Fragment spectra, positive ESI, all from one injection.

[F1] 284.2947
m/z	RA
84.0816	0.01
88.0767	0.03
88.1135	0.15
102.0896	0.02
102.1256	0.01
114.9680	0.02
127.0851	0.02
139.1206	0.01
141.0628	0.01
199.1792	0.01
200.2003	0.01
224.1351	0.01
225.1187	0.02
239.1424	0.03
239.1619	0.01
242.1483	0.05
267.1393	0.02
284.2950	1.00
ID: Likely formula C18H37NO ([M+H]+, ion C18H38NO+). RT 3.4 min.

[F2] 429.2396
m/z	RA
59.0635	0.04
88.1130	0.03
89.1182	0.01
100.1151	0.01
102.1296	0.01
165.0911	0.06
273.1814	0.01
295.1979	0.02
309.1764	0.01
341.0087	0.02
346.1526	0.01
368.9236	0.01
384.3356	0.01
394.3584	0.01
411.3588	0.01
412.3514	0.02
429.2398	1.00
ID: Reads as siloxane background ion. This scan alone may not settle the call. RT 3.5 min.

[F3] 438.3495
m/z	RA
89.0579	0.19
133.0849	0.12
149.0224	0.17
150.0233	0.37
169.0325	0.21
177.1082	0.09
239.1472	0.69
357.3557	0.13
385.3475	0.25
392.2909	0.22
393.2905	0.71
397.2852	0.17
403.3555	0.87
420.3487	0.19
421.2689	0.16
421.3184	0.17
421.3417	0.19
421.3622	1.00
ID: Precursor loses C2H7N to 393.2905. No confident formula. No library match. RT 3.4 min.

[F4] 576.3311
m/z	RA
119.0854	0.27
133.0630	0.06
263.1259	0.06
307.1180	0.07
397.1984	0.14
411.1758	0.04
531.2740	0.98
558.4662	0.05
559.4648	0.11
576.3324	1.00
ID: Precursor loses C2H7N to 531.2740. Small ions: 119.0854 C9H11+. No confident formula. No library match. RT 3.5 min.

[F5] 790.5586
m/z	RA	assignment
184.0722	0.13	C9H12O4+•
650.4360	0.01	C33H65NO9P+
690.4562	0.01
772.5523	0.16	C42H79NO9P+ (loss of H2O)
790.5561	1.00	precursor
ID: Best ion formula, uncertain: C42H81NO10P+. Class: Glycerophospholipids. RT 3.5 min.

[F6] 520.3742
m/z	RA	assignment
88.1149	0.01
100.1117	0.23	C6H14N+
133.0845	0.01
177.1152	0.03	C11H15NO+•
184.0725	0.05	C5H15NO4P+
397.3187	0.02
414.2629	0.01
467.3726	0.04
467.3909	0.02
484.4031	0.01
485.4049	0.06
503.2984	0.04
503.4059	0.20
520.3754	1.00	precursor
ID: Best ion formula, uncertain: C27H55NO6P+. This scan alone may not settle the call. RT 3.3 min.

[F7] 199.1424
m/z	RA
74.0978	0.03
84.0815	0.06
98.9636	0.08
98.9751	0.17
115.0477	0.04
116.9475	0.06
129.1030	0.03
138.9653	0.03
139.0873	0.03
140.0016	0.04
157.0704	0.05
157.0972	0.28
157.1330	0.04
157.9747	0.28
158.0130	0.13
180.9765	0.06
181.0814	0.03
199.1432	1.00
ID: Precursor loses C2H2O to 157.1330. Small ions: 139.0873 C7H11N2O+, 129.1030 C6H13N2O+. No confident formula. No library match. RT 3.6 min.

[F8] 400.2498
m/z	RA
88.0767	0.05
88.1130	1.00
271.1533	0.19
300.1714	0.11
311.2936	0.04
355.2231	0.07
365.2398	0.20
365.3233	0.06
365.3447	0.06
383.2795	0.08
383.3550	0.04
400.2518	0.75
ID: Small ions: 88.1130 C5H14N+, 88.0767 C4H10NO+. Candidate ion formulas, none certain: C21H38NO4S+, score 0.20. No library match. RT 3.4 min.

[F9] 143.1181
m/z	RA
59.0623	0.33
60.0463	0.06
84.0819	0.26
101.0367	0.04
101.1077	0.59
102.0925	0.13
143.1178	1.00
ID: Best ion formula, uncertain: C7H15N2O+. The call may need more than this one scan. RT 3.4 min.

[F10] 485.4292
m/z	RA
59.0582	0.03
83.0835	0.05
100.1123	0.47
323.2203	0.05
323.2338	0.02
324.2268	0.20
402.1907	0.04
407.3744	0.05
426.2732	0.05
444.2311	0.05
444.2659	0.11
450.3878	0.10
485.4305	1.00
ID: Best ion formula, uncertain: C28H57N2O4+. This scan alone may not settle the call. RT 3.3 min.

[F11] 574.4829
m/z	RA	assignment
149.1342	0.05
275.1887	0.04
277.2152	0.21	C18H29O2+
279.2329	0.19	C18H31O2+
295.2241	0.05
353.2653	0.04
413.2593	0.05
424.3285	0.09
460.3533	0.06
473.3540	0.07
473.3674	0.05
539.4392	0.18
556.4271	0.07
556.4525	0.07
557.4551	1.00	C36H61O4+ (loss of NH3)
ID: Ion formula C36H64NO4+; adduct and structure open. This scan alone may not settle the call. RT 3.4 min.
Chance of each structure for C36H60O4 [M+NH4]+: 6% CCC=CCC=CCC=CCCCCCCCC(=O)OOC(=O)CCCCCCCC=CCC=CCCCCC; 4% CCC=CCC=CCC=CCCCCCCCC(=O)OC(CCCCCCC=CCC=CCCCCC)C(=O)O; 3% C=CCCCCC1C=CC(CCCCCCCC(=O)O)C(C=CCCCCCCCC(=O)O)C1CCCCC=C; 87% other

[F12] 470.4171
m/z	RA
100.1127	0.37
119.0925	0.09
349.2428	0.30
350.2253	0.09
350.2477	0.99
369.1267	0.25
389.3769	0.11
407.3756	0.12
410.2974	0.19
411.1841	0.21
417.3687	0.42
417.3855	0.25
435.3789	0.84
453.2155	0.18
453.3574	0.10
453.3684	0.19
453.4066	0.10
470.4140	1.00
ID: Precursor loses H2O + NH3 to 435.3789. Small ions: 100.1127 C6H14N+. No confident formula. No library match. RT 3.4 min.

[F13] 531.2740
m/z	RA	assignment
119.0850	0.33	C9H11+
133.0643	0.09	C9H9O+
151.0738	0.02
235.1480	0.04	C18H19+
243.1000	0.02
263.1278	0.04	C15H19O4+
307.1184	0.03	C16H19O6+
397.2014	0.08	C24H29O5+
411.1776	0.05
417.3722	0.10
497.3279	0.02
514.3506	0.04
531.2718	1.00	precursor
ID: Best ion formula, uncertain: C33H39O6+. This ion alone may not settle the call. RT 3.5 min.

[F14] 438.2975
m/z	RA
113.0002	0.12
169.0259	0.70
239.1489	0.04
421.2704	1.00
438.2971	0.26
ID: Precursor loses NH3 to 421.2704. Candidate ion formulas, none certain: C21H45NO6P+, score 0.76; C26H41NNaO3+, score 0.23. Assuming C21H45NO6P+: fragment formulas: 421.2704 C21H42O6P+, 169.0259 C4H10O5P+, 113.0002 CH6O4P+. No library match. RT 3.3 min.

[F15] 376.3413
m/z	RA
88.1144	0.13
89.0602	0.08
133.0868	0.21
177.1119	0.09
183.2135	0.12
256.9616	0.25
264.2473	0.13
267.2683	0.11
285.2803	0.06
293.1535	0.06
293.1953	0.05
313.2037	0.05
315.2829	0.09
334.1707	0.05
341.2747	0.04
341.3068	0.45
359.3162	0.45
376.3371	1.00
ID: Precursor loses NH3 to 359.3162. Small ions: 133.0868 C6H13O3+, 89.0602 C4H9O2+. No confident formula. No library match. RT 3.5 min.

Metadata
Organism: Homo sapiens
Study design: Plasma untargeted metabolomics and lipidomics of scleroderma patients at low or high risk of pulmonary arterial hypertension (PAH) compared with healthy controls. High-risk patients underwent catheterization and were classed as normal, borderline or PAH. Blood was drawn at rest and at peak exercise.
Sample: clinical group: scleroderma, high risk, borderline pulmonary pressures; treatment: rest; material: plasma; method: reversed-phase LC-MS, positive mode, QTOF
Study: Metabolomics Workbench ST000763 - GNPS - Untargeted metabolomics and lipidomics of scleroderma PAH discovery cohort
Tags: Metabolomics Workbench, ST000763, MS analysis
